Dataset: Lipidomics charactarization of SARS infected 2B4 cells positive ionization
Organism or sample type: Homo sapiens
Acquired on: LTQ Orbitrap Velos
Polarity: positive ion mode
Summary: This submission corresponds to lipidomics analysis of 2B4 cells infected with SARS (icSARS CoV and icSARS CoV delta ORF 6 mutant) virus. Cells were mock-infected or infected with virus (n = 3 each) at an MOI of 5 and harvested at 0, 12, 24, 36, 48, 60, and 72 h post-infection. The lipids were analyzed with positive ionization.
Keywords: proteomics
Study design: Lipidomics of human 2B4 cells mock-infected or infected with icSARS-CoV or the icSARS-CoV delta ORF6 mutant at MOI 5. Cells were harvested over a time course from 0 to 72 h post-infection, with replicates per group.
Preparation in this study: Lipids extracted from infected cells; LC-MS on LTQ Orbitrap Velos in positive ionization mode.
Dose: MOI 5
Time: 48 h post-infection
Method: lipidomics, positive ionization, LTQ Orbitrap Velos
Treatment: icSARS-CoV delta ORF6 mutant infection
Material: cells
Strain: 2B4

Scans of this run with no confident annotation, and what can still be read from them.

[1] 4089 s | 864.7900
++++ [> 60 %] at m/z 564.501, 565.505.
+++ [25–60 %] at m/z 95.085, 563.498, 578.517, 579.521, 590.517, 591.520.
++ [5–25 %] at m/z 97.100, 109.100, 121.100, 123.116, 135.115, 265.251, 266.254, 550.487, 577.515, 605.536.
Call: By mass alone: 135.115 C10H15+, 123.116 C9H15+, 121.100 C9H13+, 109.100 C8H13+, 97.100 C7H13+, 95.085 C7H11+. No confident formula. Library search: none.

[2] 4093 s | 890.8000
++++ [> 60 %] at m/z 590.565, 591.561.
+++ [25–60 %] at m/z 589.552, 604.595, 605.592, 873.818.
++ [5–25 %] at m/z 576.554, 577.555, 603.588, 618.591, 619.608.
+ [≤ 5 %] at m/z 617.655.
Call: Tentative composition C56H106NO6+. What was isolated is the M+2 isotope of that ion.

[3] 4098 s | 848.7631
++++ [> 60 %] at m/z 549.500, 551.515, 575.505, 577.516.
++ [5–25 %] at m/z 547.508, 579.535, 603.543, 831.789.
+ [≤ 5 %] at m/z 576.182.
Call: The ion is C53H102NO6+.
